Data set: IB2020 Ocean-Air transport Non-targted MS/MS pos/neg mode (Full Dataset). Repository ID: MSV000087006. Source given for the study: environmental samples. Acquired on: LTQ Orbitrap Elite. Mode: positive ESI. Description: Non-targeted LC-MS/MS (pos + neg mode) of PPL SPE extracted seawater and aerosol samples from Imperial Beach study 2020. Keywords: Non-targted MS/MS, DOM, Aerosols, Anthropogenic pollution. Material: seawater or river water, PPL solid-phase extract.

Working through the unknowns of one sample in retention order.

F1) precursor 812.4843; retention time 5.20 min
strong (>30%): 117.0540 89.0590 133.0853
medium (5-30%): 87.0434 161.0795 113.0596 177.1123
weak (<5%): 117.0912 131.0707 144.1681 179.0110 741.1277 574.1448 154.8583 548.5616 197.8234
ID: Tentatively COC(=O)COCCOCCOCCOCCOCCOCCOCCOCCOCCOCCOCCOCCOCCOCCOCCOCCO (C35H70O19, [M+NH4]+). Class: Carboxylic acids and derivatives. Confidence 0.64.
Chance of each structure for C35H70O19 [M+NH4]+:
  0.64 COC(=O)COCCOCCOCCOCCOCCOCCOCCOCCOCCOCCOCCOCCOCCOCCOCCOCCO
  0.04 O=C(O)CCOCCOCCOCCOCCOCCOCCOCCOCCOCCOCCOCCOCCOCCOCCOCCOCCO
  0.32 not listed

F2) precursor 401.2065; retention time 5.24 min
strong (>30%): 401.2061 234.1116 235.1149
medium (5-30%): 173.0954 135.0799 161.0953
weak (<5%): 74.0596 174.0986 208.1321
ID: Likely formula C22H28N2O5 ([M+H]+, ion C22H29N2O5+). Confidence 0.85.
Chance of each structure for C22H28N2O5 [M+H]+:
  0.20 CC(Cc1ccc(OCC2CNC(=O)O2)cc1)NCC(O)COc1ccccc1 (in silico)
  0.80 not listed

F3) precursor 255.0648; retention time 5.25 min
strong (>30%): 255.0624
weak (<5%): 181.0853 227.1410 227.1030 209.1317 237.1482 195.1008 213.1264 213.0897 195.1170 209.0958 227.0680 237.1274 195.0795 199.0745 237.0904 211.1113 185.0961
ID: Probably not a sample metabolite as such: calcium adduct ion, CaC9H15N2O4+. Confidence 0.50.

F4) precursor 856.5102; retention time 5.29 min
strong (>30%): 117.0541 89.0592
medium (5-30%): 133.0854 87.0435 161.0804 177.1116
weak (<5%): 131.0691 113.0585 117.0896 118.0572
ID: Tentatively COC(=O)COCCOCCOCCOCCOCCOCCOCCOCCOCCOCCOCCOCCOCCOCCOCCOCCOCCO (C37H74O20, [M+NH4]+). Class: Carboxylic acids and derivatives. Confidence 0.52.
Chance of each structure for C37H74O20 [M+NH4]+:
  0.52 COC(=O)COCCOCCOCCOCCOCCOCCOCCOCCOCCOCCOCCOCCOCCOCCOCCOCCOCCO
  0.07 O=C(O)CCOCCOCCOCCOCCOCCOCCOCCOCCOCCOCCOCCOCCOCCOCCOCCOCCOCCO
  0.41 not listed

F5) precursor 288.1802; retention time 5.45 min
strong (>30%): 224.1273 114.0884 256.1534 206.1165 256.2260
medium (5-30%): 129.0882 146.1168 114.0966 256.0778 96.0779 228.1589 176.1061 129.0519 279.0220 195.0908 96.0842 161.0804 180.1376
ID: Losses from the precursor: CH4O to 256.1534, C2H4O2 to 228.1589. Composition C14H26NO5+; not identified further. A better scan would help confirm this. Confidence 0.97.

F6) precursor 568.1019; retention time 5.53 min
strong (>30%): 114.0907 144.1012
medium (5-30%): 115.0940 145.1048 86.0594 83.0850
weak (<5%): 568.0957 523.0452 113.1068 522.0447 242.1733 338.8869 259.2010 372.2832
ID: Small ions: 144.1012 C7H14NO2+, 114.0907 C6H12NO+, 86.0594 C4H8NO+. No formula scored well. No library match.

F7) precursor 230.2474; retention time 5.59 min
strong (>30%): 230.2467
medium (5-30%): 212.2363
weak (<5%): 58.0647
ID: Losses from the precursor: H2O to 212.2363. Likely formula C14H31NO ([M+H]+, ion C14H32NO+). A better scan would help confirm this. Confidence 0.76.
Chance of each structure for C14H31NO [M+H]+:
  0.25 14-aminotetradecan-1-ol, NCCCCCCCCCCCCCCO
  0.12 12-(dimethylamino)dodecan-6-ol, CCCCCC(O)CCCCCCN(C)C
  0.04 1-(dimethylamino)dodecan-2-ol, CCCCCCCCCCC(O)CN(C)C
  0.59 not listed

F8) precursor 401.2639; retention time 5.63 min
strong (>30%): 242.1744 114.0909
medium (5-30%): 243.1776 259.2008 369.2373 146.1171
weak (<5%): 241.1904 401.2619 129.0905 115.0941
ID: Tentatively COC(=O)CCCCCNC(=O)CCCCC(=O)NCCCCCC(=O)OC or a related isomer (C20H36N2O6, [M+H]+). Class: Fatty Acyls. Confidence 0.52.

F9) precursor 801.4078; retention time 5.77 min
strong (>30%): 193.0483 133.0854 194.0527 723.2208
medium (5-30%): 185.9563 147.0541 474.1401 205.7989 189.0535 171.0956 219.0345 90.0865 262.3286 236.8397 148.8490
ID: Composition C34H66NaO19+; not identified further. Another ion of the same compound would help confirm this.

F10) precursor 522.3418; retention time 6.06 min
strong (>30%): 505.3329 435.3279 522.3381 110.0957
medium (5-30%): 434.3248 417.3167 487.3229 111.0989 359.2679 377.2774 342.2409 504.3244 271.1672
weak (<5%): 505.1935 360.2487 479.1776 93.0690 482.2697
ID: Best ion formula, uncertain: C29H48NO7+. Another ion of the same compound would help confirm this.

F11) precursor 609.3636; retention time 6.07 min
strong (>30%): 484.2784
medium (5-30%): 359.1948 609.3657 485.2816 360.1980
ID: Best ion formula, uncertain: C34H49N4O6+. Class: Tetrapyrroles and derivatives. Confidence 0.66.

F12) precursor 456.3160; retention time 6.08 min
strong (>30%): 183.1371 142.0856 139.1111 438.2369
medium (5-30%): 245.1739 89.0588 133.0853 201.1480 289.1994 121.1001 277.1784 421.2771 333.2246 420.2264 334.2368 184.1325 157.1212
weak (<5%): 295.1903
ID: Composition C21H46NO9+; not identified further. A better scan would help confirm this. Confidence 0.96.

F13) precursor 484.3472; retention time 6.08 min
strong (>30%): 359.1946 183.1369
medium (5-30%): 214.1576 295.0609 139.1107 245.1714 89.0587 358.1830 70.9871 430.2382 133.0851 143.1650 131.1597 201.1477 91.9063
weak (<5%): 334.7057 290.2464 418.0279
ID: Composition C23H50NO9+; not identified further. A better scan would help confirm this.

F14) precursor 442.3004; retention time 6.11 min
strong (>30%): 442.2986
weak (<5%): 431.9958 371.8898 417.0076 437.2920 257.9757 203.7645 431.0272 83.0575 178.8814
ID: Composition C20H44NO9+; not identified further. A better scan would help confirm this.

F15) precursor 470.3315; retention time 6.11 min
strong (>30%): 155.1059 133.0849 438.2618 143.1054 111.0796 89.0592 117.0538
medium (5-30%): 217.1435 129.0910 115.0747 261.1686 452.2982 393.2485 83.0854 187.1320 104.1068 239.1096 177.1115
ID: Small ions: 155.1059 C9H15O2+, 133.0849 C6H13O3+, 111.0796 C7H11O+. Commonly read as 133.0849 (polyethylene glycol unit), though other structures fit. No formula scored well. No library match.

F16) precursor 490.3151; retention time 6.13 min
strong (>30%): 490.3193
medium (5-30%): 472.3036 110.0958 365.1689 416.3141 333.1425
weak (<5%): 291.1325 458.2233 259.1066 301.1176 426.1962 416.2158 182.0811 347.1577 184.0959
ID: Losses from the precursor: H2O to 472.3036, C2H2O3 to 416.3141. Small ions: 110.0958 C7H12N+. No formula scored well. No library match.

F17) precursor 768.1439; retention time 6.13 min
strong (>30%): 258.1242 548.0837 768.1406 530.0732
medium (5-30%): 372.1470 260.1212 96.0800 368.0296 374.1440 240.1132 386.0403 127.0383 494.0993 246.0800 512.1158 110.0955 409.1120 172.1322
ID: Small ions: 127.0383 C6H7O3+, 110.0955 C7H12N+, 96.0800 C6H10N+. No formula scored well. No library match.

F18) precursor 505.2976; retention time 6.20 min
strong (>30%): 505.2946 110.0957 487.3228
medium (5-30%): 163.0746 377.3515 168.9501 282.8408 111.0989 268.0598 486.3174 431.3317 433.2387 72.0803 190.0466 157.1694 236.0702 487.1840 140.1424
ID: Small ions: 157.1694 C9H21N2+, 110.0957 C7H12N+, 72.0803 C4H10N+. No formula scored well. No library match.

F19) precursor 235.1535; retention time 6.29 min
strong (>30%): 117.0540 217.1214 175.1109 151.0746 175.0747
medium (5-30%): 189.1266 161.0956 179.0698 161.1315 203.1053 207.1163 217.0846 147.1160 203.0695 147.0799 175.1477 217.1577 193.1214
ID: Likely formula C11H22O5 ([M+H]+, ion C11H23O5+).

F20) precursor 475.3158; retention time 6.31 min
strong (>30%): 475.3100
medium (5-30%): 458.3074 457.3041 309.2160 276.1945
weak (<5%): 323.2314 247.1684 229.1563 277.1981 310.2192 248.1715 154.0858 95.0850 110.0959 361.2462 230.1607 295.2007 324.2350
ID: Losses from the precursor: H2O to 457.3041. Small ions: 154.0858 C8H12NO2+, 110.0959 C7H12N+, 95.0850 C7H11+. No formula scored well. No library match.

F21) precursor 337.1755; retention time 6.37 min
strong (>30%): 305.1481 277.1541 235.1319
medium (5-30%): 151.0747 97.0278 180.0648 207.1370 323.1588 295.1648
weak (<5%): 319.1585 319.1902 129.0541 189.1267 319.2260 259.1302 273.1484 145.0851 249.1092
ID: Losses from the precursor: CH4O to 305.1481, C2H4O2 to 277.1541. Best ion formula, uncertain: C17H25N2O5+. A better scan would help confirm this. Confidence 0.76.

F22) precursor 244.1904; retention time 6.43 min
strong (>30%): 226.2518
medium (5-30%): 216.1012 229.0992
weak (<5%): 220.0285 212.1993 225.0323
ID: Best ion formula, uncertain: C13H26NO3+. A better scan would help confirm this.

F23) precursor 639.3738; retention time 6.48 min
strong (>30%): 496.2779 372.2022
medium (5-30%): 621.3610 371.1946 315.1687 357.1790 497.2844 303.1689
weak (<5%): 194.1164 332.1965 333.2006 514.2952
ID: Losses from the precursor: H2O to 621.3610. Best ion formula, uncertain: C35H51N4O7+. Confidence 0.68.

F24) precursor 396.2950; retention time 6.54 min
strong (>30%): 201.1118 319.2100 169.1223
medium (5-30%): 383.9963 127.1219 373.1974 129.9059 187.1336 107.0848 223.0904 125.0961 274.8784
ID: Small ions: 127.1219 C7H15N2+, 125.0961 C8H13O+, 107.0848 C8H11+. No formula scored well. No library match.

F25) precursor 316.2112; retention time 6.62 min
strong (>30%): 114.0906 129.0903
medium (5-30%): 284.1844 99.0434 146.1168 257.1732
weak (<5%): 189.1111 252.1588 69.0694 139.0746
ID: Losses from the precursor: CH4O to 284.1844. Likely formula C16H29NO5 ([M+H]+, ion C16H30NO5+). Class: Fatty Acyls. Confidence 0.98.
Chance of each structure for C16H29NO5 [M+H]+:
  0.04 O=C(O)CCCCCCCCC(=O)NCCCCCC(=O)O (in silico)
  0.03 COC(=O)CCCCCCC(=O)NCCCCCC(=O)OC (in silico)
  0.03 COC(=O)CCCCCNC(=O)CCCCCCCC(=O)O (in silico)
  0.90 not listed
